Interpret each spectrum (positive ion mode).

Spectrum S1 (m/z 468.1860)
61.0400 0.04;
84.0809 0.14 C5H10N+;
85.0284 0.06 C4H5O2+;
102.0914 0.40 C5H12NO+;
113.0233 0.03;
123.0440 0.30 C7H7O2+;
135.1168 0.02;
141.0181 0.06 C6H5O4+;
149.0597 0.04;
149.1328 0.07 C11H17+;
177.1277 0.03;
191.0702 0.16 C11H11O3+;
195.1379 0.08 C12H19O2+;
213.1482 0.05 C12H21O3+;
274.1436 0.12 C16H20NO3+;
292.1538 1.00 C16H22NO4+;
293.1586 0.08;
468.1888 0.02 precursor
ID: Best ion formula, uncertain: C22H30NO10+. Retention time: 2.7 min.

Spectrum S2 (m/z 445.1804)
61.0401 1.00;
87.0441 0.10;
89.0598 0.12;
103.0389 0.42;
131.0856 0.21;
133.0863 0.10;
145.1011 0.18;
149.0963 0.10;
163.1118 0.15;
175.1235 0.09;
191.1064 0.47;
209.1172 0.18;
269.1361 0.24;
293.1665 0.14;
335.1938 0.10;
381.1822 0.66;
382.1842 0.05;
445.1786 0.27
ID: Low-mass fragments fit 163.1118 C11H15O+, 149.0963 C10H13O+, 145.1011 C11H13+, 133.0863 C6H13O3+, 131.0856 C10H11+, 103.0389 C4H7O3+, 89.0598 C4H9O2+, 87.0441 C4H7O2+. Formula: undetermined. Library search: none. Retention time: 2.9 min.

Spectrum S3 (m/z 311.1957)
60.0811 0.11 C3H10N+;
81.0702 0.08 C6H9+;
84.0445 0.08 C4H6NO+;
85.0285 1.00 C4H5O2+;
105.0699 0.06 C8H9+;
109.1012 0.10 C8H13+;
114.1277 0.39 C7H16N+;
115.1312 0.14;
123.1167 0.06 C9H15+;
129.0655 0.09 C5H9N2O2+;
130.0499 0.28 C5H8NO3+;
134.0966 0.07 C9H12N+;
147.0763 0.13 C5H11N2O3+;
156.1386 0.19 C9H18NO+;
157.1417 0.11;
191.0701 0.07;
217.1220 0.09 C14H17O2+ (C2H10N2O2 lost);
269.0329 0.16
ID: Ion C16H27N2O4+, likely [M+H]+ of C16H26N2O4; structure open. Retention time: 3.0 min.

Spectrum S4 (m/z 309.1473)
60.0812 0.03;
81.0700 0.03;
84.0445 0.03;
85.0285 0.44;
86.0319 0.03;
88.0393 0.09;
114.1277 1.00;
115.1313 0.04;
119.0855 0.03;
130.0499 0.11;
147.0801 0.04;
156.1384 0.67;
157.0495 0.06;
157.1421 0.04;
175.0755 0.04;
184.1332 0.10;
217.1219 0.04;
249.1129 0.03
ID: Low-mass fragments fit 156.1384 C9H18NO+, 130.0499 C5H8NO3+, 114.1277 C7H16N+, 88.0393 C3H6NO2+, 85.0285 C4H5O2+. Ranked ion formulas (unconfirmed): C12H25N2O5S+ 0.42. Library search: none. Retention time: 3.0 min.

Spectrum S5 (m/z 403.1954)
81.0700 0.31 C6H9+;
85.0285 1.00 C4H5O2+;
85.0645 0.34 C5H9O+;
93.0699 0.28 C7H9+;
105.0700 0.42 C8H9+;
107.0854 0.31 C8H11+;
119.0855 0.27 C9H11+;
121.1010 0.32 C9H13+;
131.0852 0.32 C10H11+;
133.1012 0.71 C10H13+;
145.1013 0.30 C11H13+;
147.1167 0.79 C11H15+;
161.1321 0.27 C12H17+;
173.1322 0.75 C13H17+;
191.1070 0.29 C12H15O2+;
191.1429 0.57 C13H19O+;
193.1227 0.47 C12H17O2+;
209.1537 0.33 C13H21O2+
ID: Ion C19H31O9+, likely [M+H]+ of C19H30O9; structure open. Retention time: 3.2 min.

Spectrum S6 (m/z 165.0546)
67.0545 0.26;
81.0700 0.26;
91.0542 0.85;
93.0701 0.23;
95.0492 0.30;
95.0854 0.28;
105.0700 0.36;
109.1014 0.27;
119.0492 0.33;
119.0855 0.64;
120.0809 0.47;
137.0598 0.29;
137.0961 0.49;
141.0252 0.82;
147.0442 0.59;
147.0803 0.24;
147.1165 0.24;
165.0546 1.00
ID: Precursor loses H2O to 147.0442, CO to 137.0598, CH2O2 to 119.0492, C2H2O3 to 91.0542. Low-mass fragments fit 105.0700 C8H9+, 95.0492 C6H7O+, 93.0701 C7H9+, 91.0542 C7H7+, 67.0545 C5H7+. Formula: undetermined. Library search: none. Retention time: 3.2 min.

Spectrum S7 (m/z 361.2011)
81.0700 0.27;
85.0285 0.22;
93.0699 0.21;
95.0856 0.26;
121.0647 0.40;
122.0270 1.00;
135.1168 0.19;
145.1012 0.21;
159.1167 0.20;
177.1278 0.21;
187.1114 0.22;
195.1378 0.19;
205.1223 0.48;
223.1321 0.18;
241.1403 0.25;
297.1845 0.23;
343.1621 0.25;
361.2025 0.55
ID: Precursor loses CH2O2 + H2O to 297.1845. Low-mass fragments fit 159.1167 C12H15+, 145.1012 C11H13+, 135.1168 C10H15+, 121.0647 C8H9O+, 95.0856 C7H11+, 93.0699 C7H9+, 85.0285 C4H5O2+, 81.0700 C6H9+. Formula: undetermined. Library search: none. Retention time: 3.3 min.

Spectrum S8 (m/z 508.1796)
85.0284 0.05 C4H5O2+;
107.0491 0.07 C7H7O+;
123.0441 1.00 C7H7O2+;
133.0648 0.56 C9H9O+;
165.0548 0.08 C9H9O3+;
175.0756 0.07 C11H11O2+;
189.0549 0.05 C11H9O3+;
193.0860 0.35 C11H13O3+;
233.0959 0.06 C17H13O+;
233.1522 0.07;
261.0909 0.06 C18H13O2+;
273.0764 0.04 C15H13O5+;
279.1014 0.14 C18H15O3+;
297.1112 0.47 C18H17O4+;
315.1220 0.67 C18H19O5+;
316.1270 0.04;
332.1855 0.05 C19H26NO4+;
333.1307 0.49
ID: Ion C24H30NO11+, likely [M+NH4]+ of C24H26O11; structure open. This scan alone may not settle the call. Retention time: 3.4 min.

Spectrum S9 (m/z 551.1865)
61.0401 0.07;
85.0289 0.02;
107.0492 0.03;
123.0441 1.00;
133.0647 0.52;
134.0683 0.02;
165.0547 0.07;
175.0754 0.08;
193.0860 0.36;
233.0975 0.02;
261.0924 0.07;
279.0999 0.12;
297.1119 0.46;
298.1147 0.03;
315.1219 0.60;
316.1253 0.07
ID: Low-mass fragments fit 123.0441 C7H7O2+. Ranked ion formulas (unconfirmed): C25H31N2O12+ 0.27. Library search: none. Retention time: 3.4 min.

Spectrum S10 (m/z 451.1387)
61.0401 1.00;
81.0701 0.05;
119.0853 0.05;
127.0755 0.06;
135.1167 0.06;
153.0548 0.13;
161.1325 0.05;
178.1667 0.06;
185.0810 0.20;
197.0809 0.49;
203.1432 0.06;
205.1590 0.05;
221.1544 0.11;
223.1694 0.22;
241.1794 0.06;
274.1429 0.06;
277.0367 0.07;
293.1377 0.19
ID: Low-mass fragments fit 153.0548 C8H9O3+, 135.1167 C10H15+, 127.0755 C7H11O2+. Formula: undetermined. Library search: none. Retention time: 3.4 min.

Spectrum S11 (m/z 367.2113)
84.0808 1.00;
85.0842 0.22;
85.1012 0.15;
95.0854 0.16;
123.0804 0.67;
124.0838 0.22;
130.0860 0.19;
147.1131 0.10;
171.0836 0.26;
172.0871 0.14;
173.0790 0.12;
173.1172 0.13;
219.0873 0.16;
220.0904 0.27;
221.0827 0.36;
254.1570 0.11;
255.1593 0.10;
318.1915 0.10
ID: Low-mass fragments fit 147.1131 C6H15N2O2+, 123.0804 C8H11O+, 95.0854 C7H11+, 85.1012 C6H13+, 84.0808 C5H10N+. Formula: undetermined. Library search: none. Retention time: 3.5 min.

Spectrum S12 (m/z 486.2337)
61.0400 0.49;
85.0285 0.94 C4H5O2+;
114.0661 0.19;
121.1013 0.08 C9H13+;
141.0179 0.15 C6H5O4+;
144.0807 1.00 C10H10N+;
145.0842 0.08;
151.1119 0.16 C10H15O+;
169.1221 0.16 C10H17O2+;
219.1010 0.09 C13H15O3+;
233.1530 0.08 C15H21O2+;
251.0955 0.15;
261.1483 0.29 C16H21O3+;
269.1063 0.16;
309.1617 0.27;
310.1642 0.07;
310.2011 0.15 C17H28NO4+;
486.2325 0.26 precursor
ID: Best ion formula, uncertain: C23H36NO10+. Retention time: 3.5 min.

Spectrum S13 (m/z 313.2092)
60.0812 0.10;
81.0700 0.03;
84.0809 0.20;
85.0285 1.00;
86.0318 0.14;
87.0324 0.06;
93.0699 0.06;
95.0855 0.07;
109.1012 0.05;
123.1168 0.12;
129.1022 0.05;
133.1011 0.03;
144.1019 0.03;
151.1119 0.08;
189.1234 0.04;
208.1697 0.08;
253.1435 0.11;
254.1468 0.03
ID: Low-mass fragments fit 129.1022 C6H13N2O+, 95.0855 C7H11+, 93.0699 C7H9+, 85.0285 C4H5O2+, 84.0809 C5H10N+, 60.0812 C3H10N+. Formula: undetermined. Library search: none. Retention time: 3.7 min.

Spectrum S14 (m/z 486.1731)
61.0400 0.49;
85.0285 0.15 C4H5O2+;
93.0701 0.09 C7H9+;
95.0858 0.09 C7H11+;
109.1015 0.09 C8H13+;
114.0662 0.13;
145.1013 0.16 C11H13+;
147.1165 0.09 C11H15+;
157.1015 0.69 C12H13+;
159.1169 0.51 C12H15+;
187.1481 0.57 C14H19+;
195.1378 0.13 C12H19O2+;
215.1436 0.10 C15H19O+;
221.0803 0.10 C12H13O4+;
233.1539 0.38 C15H21O2+;
275.2003 0.27 C18H27O2+;
309.2036 0.27;
310.1407 1.00 C17H21NNaO3+
ID: Best ion formula, uncertain: C23H29NNaO9+. Another ion of the same compound would help confirm this. Retention time: 3.8 min.

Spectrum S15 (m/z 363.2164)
77.0057 0.17;
81.0700 0.30 C6H9+;
93.0699 0.19 C7H9+;
94.0320 0.25;
95.0856 0.38 C7H11+;
97.0645 0.31 C6H9O+;
121.0649 1.00 C8H9O+;
122.0270 0.19;
123.0802 0.25 C8H11O+;
141.0908 0.19 C8H13O2+;
147.1165 0.17 C11H15+;
159.1167 0.22 C12H15+;
163.1117 0.30 C11H15O+;
267.1733 0.22 C19H23O+ (C2H8O4 lost);
309.1821 0.24;
327.1953 0.29 C21H27O3+ (2 H2O lost);
345.2075 0.23 C21H29O4+ (H2O lost);
363.2166 0.94 precursor
ID: Likely Hydrocortisone, CC12CCC(=O)C=C1CCC1C2C(O)CC2(C)C1CCC2(O)C(=O)CO or a close isomer (C21H30O5, [M+H]+). Likely class: Steroids and steroid derivatives. Retention time: 3.9 min.
Candidates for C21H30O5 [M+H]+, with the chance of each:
  Hydrocortisone, CC12CCC(=O)C=C1CCC1C2C(O)CC2(C)C1CCC2(O)C(=O)CO (0.40)
  18-hydroxycorticosterone, CC12CCC(=O)C=C1CCC1C2C(O)CC2(CO)C(C(=O)CO)CCC12 (0.11)
  CC(=O)C1C(O)C(O)C2C3CCC4=CC(=O)CCC4(C)C3C(O)CC12C (0.09)
  CC12CCC(=O)C=C1CCC1C2C(O)CC2(C)C1CCC21OC1(O)CO (0.08)
  CC12CCC(=O)C=C1CCC(C1CCC(O)(C(=O)CO)C1(C)C)C2C=O (0.06)
  something else (0.26)

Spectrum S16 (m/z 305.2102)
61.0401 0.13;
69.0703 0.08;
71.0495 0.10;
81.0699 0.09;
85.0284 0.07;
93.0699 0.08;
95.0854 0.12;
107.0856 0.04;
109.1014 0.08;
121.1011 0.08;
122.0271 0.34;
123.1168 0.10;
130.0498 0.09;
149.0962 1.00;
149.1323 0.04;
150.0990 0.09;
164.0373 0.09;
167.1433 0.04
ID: Low-mass fragments fit 149.0962 C10H13O+, 123.1168 C9H15+, 121.1011 C9H13+, 109.1014 C8H13+, 95.0854 C7H11+, 93.0699 C7H9+, 85.0284 C4H5O2+, 81.0699 C6H9+, 71.0495 C4H7O+, 69.0703 C5H9+. Formula: undetermined. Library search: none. Retention time: 4.2 min.

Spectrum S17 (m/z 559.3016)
121.0760 0.05 C7H9N2+;
122.0838 0.03;
135.0918 0.12 C8H11N2+;
135.1167 0.03;
149.1327 0.03;
187.1232 0.03;
283.1806 0.03;
321.2327 0.03;
347.2485 0.24 C24H31N2+;
348.2517 0.03;
365.2592 1.00 C24H33N2O+;
366.2622 0.13;
383.2695 0.49 C24H35N2O2+;
384.2723 0.05;
559.3000 0.06 precursor
ID: Best ion formula, uncertain: C30H43N2O8+. Retention time: 4.7 min.

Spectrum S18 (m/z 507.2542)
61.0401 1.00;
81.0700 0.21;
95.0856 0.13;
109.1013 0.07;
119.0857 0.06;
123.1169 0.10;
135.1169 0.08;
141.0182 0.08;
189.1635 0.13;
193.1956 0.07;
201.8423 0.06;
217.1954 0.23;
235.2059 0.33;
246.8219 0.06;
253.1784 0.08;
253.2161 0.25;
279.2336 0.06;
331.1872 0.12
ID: Low-mass fragments fit 135.1169 C10H15+, 123.1169 C9H15+, 119.0857 C9H11+, 109.1013 C8H13+, 95.0856 C7H11+, 81.0700 C6H9+. Formula: undetermined. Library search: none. Retention time: 4.8 min.

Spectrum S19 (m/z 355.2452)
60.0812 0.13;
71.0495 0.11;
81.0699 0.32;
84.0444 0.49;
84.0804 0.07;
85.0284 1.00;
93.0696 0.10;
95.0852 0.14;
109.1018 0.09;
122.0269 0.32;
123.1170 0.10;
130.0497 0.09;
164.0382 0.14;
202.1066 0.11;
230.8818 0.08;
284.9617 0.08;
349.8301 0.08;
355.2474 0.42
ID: Low-mass fragments fit 130.0497 C5H8NO3+, 123.1170 C9H15+, 109.1018 C8H13+, 95.0852 C7H11+, 93.0696 C7H9+, 85.0284 C4H5O2+, 84.0804 C5H10N+, 84.0444 C4H6NO+, 81.0699 C6H9+, 71.0495 C4H7O+, 60.0812 C3H10N+. Formula: undetermined. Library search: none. Retention time: 5.1 min.

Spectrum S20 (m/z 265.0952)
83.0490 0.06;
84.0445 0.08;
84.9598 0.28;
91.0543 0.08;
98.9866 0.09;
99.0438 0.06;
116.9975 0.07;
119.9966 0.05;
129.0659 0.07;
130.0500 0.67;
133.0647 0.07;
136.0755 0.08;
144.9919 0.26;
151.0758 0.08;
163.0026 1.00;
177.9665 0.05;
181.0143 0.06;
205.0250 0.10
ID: Best ion formula, uncertain: C16H13N2O2+. The call may need more than this one scan. Some main peaks are unassigned, so the spectrum may be mixed. Retention time: 5.2 min.

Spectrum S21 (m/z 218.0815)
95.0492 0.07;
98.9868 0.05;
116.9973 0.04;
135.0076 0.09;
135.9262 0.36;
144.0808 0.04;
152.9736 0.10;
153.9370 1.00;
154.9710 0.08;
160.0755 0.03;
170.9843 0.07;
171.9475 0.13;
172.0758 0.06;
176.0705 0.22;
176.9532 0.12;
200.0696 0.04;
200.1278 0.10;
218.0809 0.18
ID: Best ion formula, uncertain: C12H12NO3+. The call may need more than this one scan. Some main peaks are unassigned, so the spectrum may be mixed. Retention time: 7.3 min.

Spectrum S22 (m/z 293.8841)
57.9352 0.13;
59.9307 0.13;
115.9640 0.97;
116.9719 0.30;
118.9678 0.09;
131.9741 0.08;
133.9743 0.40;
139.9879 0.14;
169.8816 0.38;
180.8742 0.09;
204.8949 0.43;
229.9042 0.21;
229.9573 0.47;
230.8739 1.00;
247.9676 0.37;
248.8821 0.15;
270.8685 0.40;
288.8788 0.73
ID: Likely inorganic or metal-containing ion. Retention time: 11.9 min.

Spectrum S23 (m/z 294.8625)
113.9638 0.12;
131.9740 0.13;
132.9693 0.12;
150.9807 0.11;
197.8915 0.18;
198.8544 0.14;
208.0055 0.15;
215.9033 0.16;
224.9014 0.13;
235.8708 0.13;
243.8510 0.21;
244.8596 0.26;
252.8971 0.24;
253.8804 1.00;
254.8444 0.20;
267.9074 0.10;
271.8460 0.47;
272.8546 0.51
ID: Likely inorganic or metal-containing ion. Retention time: 12.2 min.

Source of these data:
Organism: Homo sapiens
Instrument: Q Exactive
Study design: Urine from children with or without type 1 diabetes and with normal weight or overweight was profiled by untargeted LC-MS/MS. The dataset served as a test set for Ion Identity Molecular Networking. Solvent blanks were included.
Method: C18 RP-UHPLC, positive mode, Q Exactive
Material: urine
Data set: IIN - Seed Urine Data
Keywords: Urine, Diabetes, Human
